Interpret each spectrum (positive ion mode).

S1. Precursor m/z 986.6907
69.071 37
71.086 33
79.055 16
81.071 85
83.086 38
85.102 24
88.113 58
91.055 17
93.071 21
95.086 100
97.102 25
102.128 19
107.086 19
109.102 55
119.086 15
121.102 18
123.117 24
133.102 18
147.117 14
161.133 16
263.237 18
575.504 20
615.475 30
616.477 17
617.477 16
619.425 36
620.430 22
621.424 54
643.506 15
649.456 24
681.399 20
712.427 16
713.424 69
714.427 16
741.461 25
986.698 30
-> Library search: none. Formula: undetermined. By mass alone: 161.133 C12H17+, 147.117 C11H15+, 133.102 C10H13+, 123.117 C9H15+, 121.102 C9H13+, 119.086 C9H11+, 109.102 C8H13+, 107.086 C8H11+, 102.128 C6H16N+, 97.102 C7H13+, 95.086 C7H11+, 93.071 C7H9+, 91.055 C7H7+, 88.113 C5H14N+, 85.102 C6H13+, 83.086 C6H11+, 81.071 C6H9+, 79.055 C6H7+, 71.086 C5H11+, 69.071 C5H9+. Elutes at 926 s.

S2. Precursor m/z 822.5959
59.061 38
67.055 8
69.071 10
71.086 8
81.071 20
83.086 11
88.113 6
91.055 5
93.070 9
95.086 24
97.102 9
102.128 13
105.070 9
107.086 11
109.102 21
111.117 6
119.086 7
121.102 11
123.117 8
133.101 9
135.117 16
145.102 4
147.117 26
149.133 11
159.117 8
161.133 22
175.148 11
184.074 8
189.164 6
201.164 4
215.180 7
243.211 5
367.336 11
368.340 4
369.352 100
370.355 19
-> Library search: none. Formula: undetermined. By mass alone: 161.133 C12H17+, 159.117 C12H15+, 149.133 C11H17+, 147.117 C11H15+, 135.117 C10H15+, 133.101 C10H13+, 123.117 C9H15+, 121.102 C9H13+, 119.086 C9H11+, 111.117 C8H15+, 109.102 C8H13+, 107.086 C8H11+, 105.070 C8H9+, 102.128 C6H16N+, 97.102 C7H13+, 95.086 C7H11+, 93.070 C7H9+, 88.113 C5H14N+, 83.086 C6H11+, 81.071 C6H9+, 71.086 C5H11+, 69.071 C5H9+, 67.055 C5H7+, 59.061 C2H7N2+. Elutes at 923 s.

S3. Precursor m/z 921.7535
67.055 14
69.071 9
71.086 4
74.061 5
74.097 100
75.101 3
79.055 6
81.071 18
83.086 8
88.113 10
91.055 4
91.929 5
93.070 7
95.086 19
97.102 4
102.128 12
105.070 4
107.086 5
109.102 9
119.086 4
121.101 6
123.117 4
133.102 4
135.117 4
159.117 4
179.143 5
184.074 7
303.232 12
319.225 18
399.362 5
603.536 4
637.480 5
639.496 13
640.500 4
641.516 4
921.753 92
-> Tentative composition C57H102NaO7+. A better scan would help confirm this. Elutes at 925 s.

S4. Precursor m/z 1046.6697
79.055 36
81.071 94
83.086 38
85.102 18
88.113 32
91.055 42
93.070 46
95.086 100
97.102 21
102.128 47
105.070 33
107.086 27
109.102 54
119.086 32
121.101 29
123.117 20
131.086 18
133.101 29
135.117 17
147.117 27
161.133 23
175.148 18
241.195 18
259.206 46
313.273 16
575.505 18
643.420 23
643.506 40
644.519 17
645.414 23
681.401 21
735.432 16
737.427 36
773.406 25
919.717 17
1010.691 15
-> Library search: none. Formula: undetermined. By mass alone: 161.133 C12H17+, 147.117 C11H15+, 135.117 C10H15+, 133.101 C10H13+, 131.086 C10H11+, 123.117 C9H15+, 121.101 C9H13+, 119.086 C9H11+, 109.102 C8H13+, 107.086 C8H11+, 105.070 C8H9+, 102.128 C6H16N+, 97.102 C7H13+, 95.086 C7H11+, 93.070 C7H9+, 91.055 C7H7+, 88.113 C5H14N+, 85.102 C6H13+, 83.086 C6H11+, 81.071 C6H9+, 79.055 C6H7+. Elutes at 925 s.

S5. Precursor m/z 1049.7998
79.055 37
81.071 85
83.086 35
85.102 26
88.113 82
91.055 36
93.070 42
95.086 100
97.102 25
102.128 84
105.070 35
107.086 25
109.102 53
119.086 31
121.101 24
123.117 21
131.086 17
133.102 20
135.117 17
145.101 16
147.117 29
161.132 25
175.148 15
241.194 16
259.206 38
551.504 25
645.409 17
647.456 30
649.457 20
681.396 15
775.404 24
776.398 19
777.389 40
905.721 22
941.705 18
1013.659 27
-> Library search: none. Formula: undetermined. By mass alone: 147.117 C11H15+, 135.117 C10H15+, 133.102 C10H13+, 131.086 C10H11+, 123.117 C9H15+, 121.101 C9H13+, 119.086 C9H11+, 109.102 C8H13+, 107.086 C8H11+, 105.070 C8H9+, 102.128 C6H16N+, 97.102 C7H13+, 95.086 C7H11+, 93.070 C7H9+, 91.055 C7H7+, 88.113 C5H14N+, 85.102 C6H13+, 83.086 C6H11+, 81.071 C6H9+, 79.055 C6H7+. Elutes at 925 s.

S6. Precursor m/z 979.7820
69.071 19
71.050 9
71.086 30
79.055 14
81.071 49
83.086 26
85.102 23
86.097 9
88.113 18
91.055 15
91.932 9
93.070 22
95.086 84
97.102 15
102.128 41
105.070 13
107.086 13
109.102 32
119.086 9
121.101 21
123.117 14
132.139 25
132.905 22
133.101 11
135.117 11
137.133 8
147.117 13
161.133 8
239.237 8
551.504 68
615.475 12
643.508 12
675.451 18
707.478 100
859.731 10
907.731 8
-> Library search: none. Formula: undetermined. By mass alone: 161.133 C12H17+, 137.133 C10H17+, 135.117 C10H15+, 133.101 C10H13+, 132.139 C7H18NO+, 123.117 C9H15+, 121.101 C9H13+, 119.086 C9H11+, 109.102 C8H13+, 107.086 C8H11+, 105.070 C8H9+, 102.128 C6H16N+, 97.102 C7H13+, 95.086 C7H11+, 93.070 C7H9+, 91.055 C7H7+, 88.113 C5H14N+, 86.097 C5H12N+, 85.102 C6H13+, 83.086 C6H11+, 81.071 C6H9+, 79.055 C6H7+, 71.086 C5H11+, 69.071 C5H9+. Elutes at 925 s.

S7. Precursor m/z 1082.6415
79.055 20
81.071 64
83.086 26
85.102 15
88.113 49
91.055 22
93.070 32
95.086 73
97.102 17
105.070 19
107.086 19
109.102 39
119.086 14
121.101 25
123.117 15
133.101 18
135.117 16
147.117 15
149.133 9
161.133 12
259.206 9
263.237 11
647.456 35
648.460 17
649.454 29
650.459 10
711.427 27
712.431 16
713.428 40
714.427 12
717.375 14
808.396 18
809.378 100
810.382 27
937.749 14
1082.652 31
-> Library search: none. Formula: undetermined. By mass alone: 149.133 C11H17+, 147.117 C11H15+, 135.117 C10H15+, 133.101 C10H13+, 123.117 C9H15+, 121.101 C9H13+, 119.086 C9H11+, 109.102 C8H13+, 107.086 C8H11+, 105.070 C8H9+, 97.102 C7H13+, 95.086 C7H11+, 93.070 C7H9+, 91.055 C7H7+, 88.113 C5H14N+, 85.102 C6H13+, 83.086 C6H11+, 81.071 C6H9+, 79.055 C6H7+. Elutes at 924 s.

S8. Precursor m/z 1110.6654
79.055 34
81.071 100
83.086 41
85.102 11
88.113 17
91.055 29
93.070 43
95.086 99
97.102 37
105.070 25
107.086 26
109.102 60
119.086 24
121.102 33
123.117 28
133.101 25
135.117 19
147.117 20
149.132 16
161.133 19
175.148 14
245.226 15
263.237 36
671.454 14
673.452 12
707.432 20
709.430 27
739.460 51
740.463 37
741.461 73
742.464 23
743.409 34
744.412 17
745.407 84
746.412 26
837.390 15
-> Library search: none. Formula: undetermined. By mass alone: 161.133 C12H17+, 147.117 C11H15+, 135.117 C10H15+, 133.101 C10H13+, 123.117 C9H15+, 121.102 C9H13+, 119.086 C9H11+, 109.102 C8H13+, 107.086 C8H11+, 105.070 C8H9+, 97.102 C7H13+, 95.086 C7H11+, 93.070 C7H9+, 91.055 C7H7+, 88.113 C5H14N+, 85.102 C6H13+, 83.086 C6H11+, 81.071 C6H9+, 79.055 C6H7+. Elutes at 926 s.

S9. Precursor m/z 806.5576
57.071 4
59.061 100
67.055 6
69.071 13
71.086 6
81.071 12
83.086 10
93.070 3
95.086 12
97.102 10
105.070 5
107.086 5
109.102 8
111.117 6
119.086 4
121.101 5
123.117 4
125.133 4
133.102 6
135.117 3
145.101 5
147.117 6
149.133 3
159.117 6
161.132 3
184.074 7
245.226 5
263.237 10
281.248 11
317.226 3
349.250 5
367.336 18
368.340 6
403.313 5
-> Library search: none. Formula: undetermined. By mass alone: 147.117 C11H15+, 133.102 C10H13+, 111.117 C8H15+, 109.102 C8H13+, 105.070 C8H9+, 97.102 C7H13+, 95.086 C7H11+, 83.086 C6H11+, 81.071 C6H9+, 71.086 C5H11+, 69.071 C5H9+, 67.055 C5H7+, 59.061 C2H7N2+. Elutes at 927 s.

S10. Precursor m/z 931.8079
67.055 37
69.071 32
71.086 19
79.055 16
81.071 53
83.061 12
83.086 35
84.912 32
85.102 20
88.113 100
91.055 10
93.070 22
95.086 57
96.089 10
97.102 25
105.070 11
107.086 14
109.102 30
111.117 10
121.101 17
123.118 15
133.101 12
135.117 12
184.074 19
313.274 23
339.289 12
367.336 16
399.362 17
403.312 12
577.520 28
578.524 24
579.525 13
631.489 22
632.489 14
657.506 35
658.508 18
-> Tentative composition C57H107N2O7+. Another ion of the same compound would help confirm this. Elutes at 926 s.
Assigned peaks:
632.489 = C38H66NO6+
403.312 = C28H39N2+
339.289 = C21H39O3+
313.274 = C19H37O3+
135.117 = C10H15+
133.101 = C10H13+
123.118 = C9H15+
121.101 = C9H13+
111.117 = C8H15+
109.102 = C8H13+
107.086 = C8H11+
105.070 = C8H9+
97.102 = C7H13+
95.086 = C7H11+
93.070 = C7H9+
91.055 = C7H7+
88.113 = C5H14N+
85.102 = C6H13+
83.086 = C6H11+
83.061 = C4H7N2+
81.071 = C6H9+
79.055 = C6H7+
71.086 = C5H11+
69.071 = C5H9+
67.055 = C5H7+

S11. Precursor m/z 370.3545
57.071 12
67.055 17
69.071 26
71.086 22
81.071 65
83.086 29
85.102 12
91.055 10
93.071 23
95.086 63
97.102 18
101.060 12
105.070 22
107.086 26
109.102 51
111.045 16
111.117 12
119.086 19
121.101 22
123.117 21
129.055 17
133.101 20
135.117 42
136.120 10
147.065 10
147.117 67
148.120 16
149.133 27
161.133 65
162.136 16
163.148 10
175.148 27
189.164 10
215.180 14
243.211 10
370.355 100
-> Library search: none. Formula: undetermined. By mass alone: 161.133 C12H17+, 149.133 C11H17+, 147.117 C11H15+, 135.117 C10H15+, 133.101 C10H13+, 123.117 C9H15+, 121.101 C9H13+, 119.086 C9H11+, 111.117 C8H15+, 109.102 C8H13+, 107.086 C8H11+, 105.070 C8H9+, 97.102 C7H13+, 95.086 C7H11+, 93.071 C7H9+, 91.055 C7H7+, 85.102 C6H13+, 83.086 C6H11+, 81.071 C6H9+, 71.086 C5H11+, 69.071 C5H9+, 67.055 C5H7+, 57.071 C4H9+. Elutes at 924 s.

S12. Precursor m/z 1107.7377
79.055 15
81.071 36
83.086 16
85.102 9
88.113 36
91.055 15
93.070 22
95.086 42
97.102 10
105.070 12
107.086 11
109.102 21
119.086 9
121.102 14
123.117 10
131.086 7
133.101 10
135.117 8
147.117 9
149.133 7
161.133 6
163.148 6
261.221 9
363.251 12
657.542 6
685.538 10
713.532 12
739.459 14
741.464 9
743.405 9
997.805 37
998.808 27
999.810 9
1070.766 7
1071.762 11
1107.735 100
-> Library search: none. Formula: undetermined. Mass differences fit HCl to 1071.762. By mass alone: 161.133 C12H17+, 147.117 C11H15+, 135.117 C10H15+, 133.101 C10H13+, 131.086 C10H11+, 123.117 C9H15+, 121.102 C9H13+, 119.086 C9H11+, 109.102 C8H13+, 107.086 C8H11+, 105.070 C8H9+, 97.102 C7H13+, 95.086 C7H11+, 93.070 C7H9+, 91.055 C7H7+, 88.113 C5H14N+, 85.102 C6H13+, 83.086 C6H11+, 81.071 C6H9+, 79.055 C6H7+. Elutes at 923 s.

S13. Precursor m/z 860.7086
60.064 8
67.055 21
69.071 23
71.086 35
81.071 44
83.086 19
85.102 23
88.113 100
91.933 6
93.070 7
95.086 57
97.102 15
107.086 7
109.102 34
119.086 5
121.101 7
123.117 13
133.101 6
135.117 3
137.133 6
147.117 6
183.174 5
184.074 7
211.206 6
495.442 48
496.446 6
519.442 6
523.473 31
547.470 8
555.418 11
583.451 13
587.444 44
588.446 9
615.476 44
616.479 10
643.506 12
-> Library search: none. Formula: undetermined. By mass alone: 147.117 C11H15+, 137.133 C10H17+, 133.101 C10H13+, 123.117 C9H15+, 121.101 C9H13+, 119.086 C9H11+, 109.102 C8H13+, 107.086 C8H11+, 97.102 C7H13+, 95.086 C7H11+, 93.070 C7H9+, 88.113 C5H14N+, 85.102 C6H13+, 83.086 C6H11+, 81.071 C6H9+, 71.086 C5H11+, 69.071 C5H9+, 67.055 C5H7+. Elutes at 926 s.

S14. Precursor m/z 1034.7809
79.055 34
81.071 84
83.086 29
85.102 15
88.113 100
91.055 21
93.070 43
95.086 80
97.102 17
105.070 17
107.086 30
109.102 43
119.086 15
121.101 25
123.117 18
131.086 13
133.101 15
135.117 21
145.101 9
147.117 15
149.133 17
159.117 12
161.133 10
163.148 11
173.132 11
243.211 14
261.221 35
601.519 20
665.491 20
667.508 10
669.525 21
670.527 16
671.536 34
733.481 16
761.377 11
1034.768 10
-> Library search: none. Formula: undetermined. By mass alone: 163.148 C12H19+, 161.133 C12H17+, 149.133 C11H17+, 147.117 C11H15+, 135.117 C10H15+, 131.086 C10H11+, 123.117 C9H15+, 121.101 C9H13+, 119.086 C9H11+, 109.102 C8H13+, 107.086 C8H11+, 105.070 C8H9+, 97.102 C7H13+, 95.086 C7H11+, 93.070 C7H9+, 91.055 C7H7+, 88.113 C5H14N+, 85.102 C6H13+, 83.086 C6H11+, 81.071 C6H9+, 79.055 C6H7+. Elutes at 921 s.

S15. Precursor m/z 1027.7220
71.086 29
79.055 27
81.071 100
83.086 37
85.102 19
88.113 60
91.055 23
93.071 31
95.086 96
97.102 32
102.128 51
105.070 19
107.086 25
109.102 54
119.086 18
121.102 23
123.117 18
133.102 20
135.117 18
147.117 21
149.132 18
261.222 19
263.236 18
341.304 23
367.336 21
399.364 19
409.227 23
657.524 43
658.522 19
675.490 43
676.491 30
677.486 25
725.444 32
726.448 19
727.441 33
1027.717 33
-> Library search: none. Formula: undetermined. By mass alone: 147.117 C11H15+, 135.117 C10H15+, 133.102 C10H13+, 123.117 C9H15+, 121.102 C9H13+, 119.086 C9H11+, 109.102 C8H13+, 107.086 C8H11+, 105.070 C8H9+, 102.128 C6H16N+, 97.102 C7H13+, 95.086 C7H11+, 93.071 C7H9+, 91.055 C7H7+, 88.113 C5H14N+, 85.102 C6H13+, 83.086 C6H11+, 81.071 C6H9+, 79.055 C6H7+, 71.086 C5H11+. Elutes at 927 s.

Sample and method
Sample origin: Homo sapiens
Acquired on: Q-Exactive
Preparation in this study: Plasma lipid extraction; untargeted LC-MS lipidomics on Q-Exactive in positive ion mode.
Material: plasma
Clinical group: early-stage lung cancer
Method: positive mode LC-MS, Q-Exactive
Study: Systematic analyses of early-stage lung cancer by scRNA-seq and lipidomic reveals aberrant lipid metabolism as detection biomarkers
